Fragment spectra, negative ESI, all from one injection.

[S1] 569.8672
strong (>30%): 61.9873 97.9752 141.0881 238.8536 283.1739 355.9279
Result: Likely inorganic or metal-containing ion. Estimated probability 0.65. RT = 9.9 min Collision energy 30.

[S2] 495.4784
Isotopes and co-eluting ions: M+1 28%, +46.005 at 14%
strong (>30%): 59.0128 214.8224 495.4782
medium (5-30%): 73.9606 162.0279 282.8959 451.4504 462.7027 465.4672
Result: Precursor loses CH2O to 465.4672. The ion is C32H63O3-. A better scan would help confirm this. RT = 9.9 min Collision energy 30.

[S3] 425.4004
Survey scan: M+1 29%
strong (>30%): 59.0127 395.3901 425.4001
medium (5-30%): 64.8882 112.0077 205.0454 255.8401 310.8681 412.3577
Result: Best ion formula, uncertain: C27H53O3-. RT = 9.9 min Collision energy 30.

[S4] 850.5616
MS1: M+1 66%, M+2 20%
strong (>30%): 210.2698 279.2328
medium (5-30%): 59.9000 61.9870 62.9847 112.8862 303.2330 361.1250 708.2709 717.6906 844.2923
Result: Best ion formula, uncertain: C47H81NO10P-. Much of the strong signal is not assigned to this ion. RT = 10.0 min Collision energy 30.

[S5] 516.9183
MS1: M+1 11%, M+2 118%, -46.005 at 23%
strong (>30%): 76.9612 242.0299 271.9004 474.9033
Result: Likely inorganic or metal-containing ion. Estimated probability 0.65. RT = 10.0 min Collision energy 30.

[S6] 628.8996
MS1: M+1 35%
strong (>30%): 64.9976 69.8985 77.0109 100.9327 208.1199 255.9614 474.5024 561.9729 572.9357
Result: Likely inorganic or metal-containing ion. Estimated probability 0.65. RT = 10.0 min Collision energy 30.

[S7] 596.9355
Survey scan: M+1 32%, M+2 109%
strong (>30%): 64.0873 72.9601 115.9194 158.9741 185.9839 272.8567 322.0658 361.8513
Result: Likely inorganic or metal-containing ion. Estimated probability 0.65. RT = 10.0 min Collision energy 30.

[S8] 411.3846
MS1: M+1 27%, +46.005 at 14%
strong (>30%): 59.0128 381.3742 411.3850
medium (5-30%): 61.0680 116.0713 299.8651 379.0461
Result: Best ion formula, uncertain: C26H51O3-. RT = 10.0 min Collision energy 30.

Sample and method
Acquired on: Thermo Q Exactive HF-X Orbitrap
Run details: method: reversed phase C30, polarity switching; run type: pooled QC; sec fraction: QC Pool; sample source: Plasma VLDL Fraction; chromatography: Reversed phase; Thermo Accucore C30 (150 x 2.1 mm, 2.6 µm)
Dataset: Lipidomics characterization from plasma VLDL fractions isolated from human PNPLA3 wild type and human PNPLA3(I148M) knock in mice.
Repository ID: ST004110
